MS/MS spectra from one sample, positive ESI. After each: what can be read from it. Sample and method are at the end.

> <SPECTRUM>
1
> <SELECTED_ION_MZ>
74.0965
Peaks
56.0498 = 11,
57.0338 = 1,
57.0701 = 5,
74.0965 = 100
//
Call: Losses from the precursor: NH3 to 57.0701. Tentative composition C4H12N+. Eluted at 1.5 min.

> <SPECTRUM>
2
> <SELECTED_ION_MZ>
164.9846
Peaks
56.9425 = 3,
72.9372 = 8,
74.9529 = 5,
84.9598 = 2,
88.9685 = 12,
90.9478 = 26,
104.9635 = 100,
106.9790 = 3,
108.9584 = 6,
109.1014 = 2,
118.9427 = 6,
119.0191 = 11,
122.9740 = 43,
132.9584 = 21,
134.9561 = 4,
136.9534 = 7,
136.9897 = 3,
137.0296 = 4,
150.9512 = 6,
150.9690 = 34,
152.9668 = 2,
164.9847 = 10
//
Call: Reads as inorganic or metal-containing ion. Estimated probability 0.80. Eluted at 1.5 min.

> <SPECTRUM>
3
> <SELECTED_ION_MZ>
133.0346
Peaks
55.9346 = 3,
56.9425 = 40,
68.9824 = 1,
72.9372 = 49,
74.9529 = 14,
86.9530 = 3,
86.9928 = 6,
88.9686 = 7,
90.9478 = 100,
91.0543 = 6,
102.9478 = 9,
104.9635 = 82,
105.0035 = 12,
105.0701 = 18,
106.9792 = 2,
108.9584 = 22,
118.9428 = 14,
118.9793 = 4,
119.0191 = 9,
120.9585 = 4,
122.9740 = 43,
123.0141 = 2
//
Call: Reads as magnesium adduct ion (MgC3H9O4+). A better scan would help confirm this. Estimated probability 0.95. Eluted at 1.6 min.

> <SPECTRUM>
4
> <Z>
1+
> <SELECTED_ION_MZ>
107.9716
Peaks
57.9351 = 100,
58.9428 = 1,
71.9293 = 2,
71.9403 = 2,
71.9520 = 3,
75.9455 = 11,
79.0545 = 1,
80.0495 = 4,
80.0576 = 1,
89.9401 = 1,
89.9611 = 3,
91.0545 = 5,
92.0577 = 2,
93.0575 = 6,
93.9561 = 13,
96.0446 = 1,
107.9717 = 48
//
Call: Reads as nickel adduct ion (NiCH6O2+). Estimated probability 0.81. Eluted at 1.6 min.

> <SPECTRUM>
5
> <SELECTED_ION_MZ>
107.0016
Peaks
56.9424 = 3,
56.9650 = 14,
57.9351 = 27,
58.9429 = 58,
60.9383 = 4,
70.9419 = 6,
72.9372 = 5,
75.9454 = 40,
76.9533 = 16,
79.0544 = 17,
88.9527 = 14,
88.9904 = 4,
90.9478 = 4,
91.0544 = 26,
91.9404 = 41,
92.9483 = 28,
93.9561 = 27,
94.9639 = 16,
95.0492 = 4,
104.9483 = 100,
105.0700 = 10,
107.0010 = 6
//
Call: Reads as inorganic or metal-containing ion. Estimated probability 0.80. Eluted at 1.6 min.

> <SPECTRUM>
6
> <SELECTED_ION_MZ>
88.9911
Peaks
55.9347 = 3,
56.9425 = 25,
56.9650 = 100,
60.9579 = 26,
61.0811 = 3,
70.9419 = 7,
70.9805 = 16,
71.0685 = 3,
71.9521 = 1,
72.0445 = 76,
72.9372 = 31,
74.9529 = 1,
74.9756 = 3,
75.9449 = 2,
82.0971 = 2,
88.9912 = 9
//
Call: Reads as inorganic or metal-containing ion. A better scan would help confirm this. Estimated probability 0.78. Eluted at 1.6 min.

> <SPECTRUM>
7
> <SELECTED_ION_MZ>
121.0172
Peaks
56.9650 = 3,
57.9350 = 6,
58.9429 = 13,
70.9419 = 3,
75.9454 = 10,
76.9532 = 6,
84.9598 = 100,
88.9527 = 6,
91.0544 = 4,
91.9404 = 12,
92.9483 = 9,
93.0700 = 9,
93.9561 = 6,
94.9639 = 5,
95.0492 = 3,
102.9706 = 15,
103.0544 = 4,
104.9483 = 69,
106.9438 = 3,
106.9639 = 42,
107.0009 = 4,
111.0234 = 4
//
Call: Reads as inorganic or metal-containing ion. Estimated probability 0.80. Eluted at 1.6 min.

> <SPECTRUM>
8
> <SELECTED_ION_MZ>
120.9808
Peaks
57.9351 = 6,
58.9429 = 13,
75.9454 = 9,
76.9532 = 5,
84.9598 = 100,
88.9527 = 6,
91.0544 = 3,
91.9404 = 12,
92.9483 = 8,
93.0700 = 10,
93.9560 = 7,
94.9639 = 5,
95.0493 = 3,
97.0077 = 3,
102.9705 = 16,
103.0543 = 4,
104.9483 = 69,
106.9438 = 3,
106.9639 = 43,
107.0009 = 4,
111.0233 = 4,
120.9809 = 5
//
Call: Reads as inorganic or metal-containing ion. Estimated probability 0.80. Eluted at 1.6 min.

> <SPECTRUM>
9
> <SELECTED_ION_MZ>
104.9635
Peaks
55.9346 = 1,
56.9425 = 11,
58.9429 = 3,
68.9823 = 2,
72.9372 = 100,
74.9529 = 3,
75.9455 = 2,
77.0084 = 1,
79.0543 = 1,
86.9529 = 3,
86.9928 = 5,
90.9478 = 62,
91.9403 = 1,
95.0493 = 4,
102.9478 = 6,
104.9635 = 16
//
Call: Reads as inorganic or metal-containing ion. Estimated probability 0.80. Eluted at 1.6 min.

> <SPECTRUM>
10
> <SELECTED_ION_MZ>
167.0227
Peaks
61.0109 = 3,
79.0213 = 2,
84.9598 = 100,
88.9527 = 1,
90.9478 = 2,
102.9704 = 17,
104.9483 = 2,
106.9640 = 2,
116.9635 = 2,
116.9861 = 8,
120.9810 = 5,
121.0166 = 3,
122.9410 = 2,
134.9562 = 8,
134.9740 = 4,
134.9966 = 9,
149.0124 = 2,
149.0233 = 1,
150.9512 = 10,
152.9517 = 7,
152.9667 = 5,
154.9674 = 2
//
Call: Reads as inorganic or metal-containing ion. Estimated probability 0.80. Eluted at 1.6 min.

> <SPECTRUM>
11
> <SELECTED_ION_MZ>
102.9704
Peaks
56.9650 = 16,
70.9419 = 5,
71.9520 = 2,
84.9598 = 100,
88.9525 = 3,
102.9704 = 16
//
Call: Reads as inorganic or metal-containing ion. Estimated probability 0.80. Eluted at 1.6 min.

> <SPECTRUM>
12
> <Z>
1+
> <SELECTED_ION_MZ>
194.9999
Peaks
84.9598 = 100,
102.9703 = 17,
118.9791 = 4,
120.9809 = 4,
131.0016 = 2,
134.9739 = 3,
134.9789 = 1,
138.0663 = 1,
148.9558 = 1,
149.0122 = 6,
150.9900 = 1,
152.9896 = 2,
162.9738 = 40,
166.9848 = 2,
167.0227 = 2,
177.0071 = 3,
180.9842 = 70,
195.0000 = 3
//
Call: Reads as inorganic or metal-containing ion. Estimated probability 0.80. Eluted at 1.6 min.

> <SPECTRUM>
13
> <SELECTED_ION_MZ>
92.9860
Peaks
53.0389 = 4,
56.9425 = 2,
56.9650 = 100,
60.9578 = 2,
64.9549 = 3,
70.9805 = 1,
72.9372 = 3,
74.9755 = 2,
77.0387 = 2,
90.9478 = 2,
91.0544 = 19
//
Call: Losses from the precursor: 2 H2O to 56.9650. Eluted at 1.6 min.

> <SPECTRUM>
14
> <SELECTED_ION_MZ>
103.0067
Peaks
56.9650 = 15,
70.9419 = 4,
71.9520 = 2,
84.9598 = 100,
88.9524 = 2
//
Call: Reads as calcium adduct ion (CaC2H7O2+). Estimated probability 0.74. Eluted at 1.6 min.

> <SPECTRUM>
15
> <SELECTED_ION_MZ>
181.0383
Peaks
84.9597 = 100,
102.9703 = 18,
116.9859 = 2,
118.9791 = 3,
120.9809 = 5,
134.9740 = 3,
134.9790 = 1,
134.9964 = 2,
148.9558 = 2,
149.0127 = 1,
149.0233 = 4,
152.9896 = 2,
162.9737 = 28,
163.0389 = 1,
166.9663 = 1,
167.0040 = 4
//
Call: Reads as inorganic or metal-containing ion. Estimated probability 0.80. Eluted at 1.6 min.

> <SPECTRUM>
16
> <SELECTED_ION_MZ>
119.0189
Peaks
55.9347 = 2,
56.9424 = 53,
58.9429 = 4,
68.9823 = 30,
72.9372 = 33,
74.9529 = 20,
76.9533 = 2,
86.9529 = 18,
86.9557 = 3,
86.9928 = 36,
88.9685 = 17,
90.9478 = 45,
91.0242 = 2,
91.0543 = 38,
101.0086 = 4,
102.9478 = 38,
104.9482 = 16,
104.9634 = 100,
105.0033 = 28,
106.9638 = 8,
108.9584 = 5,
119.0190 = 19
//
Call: Reads as inorganic or metal-containing ion. Estimated probability 0.80. Eluted at 1.6 min.

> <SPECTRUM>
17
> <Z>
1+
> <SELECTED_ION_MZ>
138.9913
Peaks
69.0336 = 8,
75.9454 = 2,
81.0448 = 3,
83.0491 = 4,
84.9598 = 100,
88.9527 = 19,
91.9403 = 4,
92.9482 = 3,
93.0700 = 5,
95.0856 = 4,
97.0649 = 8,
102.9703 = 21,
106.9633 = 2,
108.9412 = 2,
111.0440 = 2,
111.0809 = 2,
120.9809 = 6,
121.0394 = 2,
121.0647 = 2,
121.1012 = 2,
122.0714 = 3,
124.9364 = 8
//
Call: Reads as calcium adduct ion (CaCH7O5+). Estimated probability 0.50. Eluted at 1.6 min.

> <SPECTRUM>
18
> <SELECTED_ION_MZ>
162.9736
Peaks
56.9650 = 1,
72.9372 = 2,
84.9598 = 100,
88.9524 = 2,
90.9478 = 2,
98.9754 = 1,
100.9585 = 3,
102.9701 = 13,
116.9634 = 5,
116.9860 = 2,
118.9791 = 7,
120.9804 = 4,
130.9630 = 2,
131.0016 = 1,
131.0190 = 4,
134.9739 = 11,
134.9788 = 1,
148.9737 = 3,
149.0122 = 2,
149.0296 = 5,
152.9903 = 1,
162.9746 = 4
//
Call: Reads as inorganic or metal-containing ion. Estimated probability 0.80. Eluted at 1.6 min.

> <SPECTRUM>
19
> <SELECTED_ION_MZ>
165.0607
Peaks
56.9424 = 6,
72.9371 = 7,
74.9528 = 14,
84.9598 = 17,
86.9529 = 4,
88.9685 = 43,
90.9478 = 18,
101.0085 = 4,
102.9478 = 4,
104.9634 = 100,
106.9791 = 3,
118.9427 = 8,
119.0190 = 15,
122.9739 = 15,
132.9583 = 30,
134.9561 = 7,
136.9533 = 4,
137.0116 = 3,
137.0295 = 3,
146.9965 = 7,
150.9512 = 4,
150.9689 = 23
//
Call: Reads as magnesium adduct ion (MgC4H13O5+). A better scan would help confirm this. Estimated probability 0.92. Eluted at 1.6 min.

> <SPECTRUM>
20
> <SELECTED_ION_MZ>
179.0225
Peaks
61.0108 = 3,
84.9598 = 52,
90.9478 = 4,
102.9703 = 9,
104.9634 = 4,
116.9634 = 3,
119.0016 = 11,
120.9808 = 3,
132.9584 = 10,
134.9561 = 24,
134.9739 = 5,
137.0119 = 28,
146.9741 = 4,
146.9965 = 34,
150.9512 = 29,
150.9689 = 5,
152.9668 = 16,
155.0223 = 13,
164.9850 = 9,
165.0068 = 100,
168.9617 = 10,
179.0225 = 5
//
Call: Reads as calcium adduct ion (CaC4H11O5+). Estimated probability 0.83. Eluted at 1.6 min.

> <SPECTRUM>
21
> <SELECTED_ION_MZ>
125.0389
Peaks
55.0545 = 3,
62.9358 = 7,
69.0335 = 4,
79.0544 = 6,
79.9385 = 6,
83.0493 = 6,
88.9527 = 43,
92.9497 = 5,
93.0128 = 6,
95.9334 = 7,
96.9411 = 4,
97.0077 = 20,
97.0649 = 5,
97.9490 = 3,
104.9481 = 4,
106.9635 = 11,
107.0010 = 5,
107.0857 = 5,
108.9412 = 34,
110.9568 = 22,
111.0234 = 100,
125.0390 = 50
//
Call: Reads as aluminium adduct ion (AlC2H10O4+). A better scan would help confirm this. Estimated probability 0.84. Eluted at 1.6 min.

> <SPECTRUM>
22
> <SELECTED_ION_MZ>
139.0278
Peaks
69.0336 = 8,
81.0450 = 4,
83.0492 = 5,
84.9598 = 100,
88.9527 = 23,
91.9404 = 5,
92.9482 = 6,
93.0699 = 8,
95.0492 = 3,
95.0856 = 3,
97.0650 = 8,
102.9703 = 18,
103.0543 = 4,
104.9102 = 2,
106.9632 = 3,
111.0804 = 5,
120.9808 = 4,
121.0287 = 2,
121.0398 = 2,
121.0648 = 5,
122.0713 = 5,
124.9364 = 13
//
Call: Reads as inorganic or metal-containing ion. A better scan would help confirm this. Estimated probability 0.78. Eluted at 1.6 min.

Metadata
Acquired on: Q Exactive HF
Run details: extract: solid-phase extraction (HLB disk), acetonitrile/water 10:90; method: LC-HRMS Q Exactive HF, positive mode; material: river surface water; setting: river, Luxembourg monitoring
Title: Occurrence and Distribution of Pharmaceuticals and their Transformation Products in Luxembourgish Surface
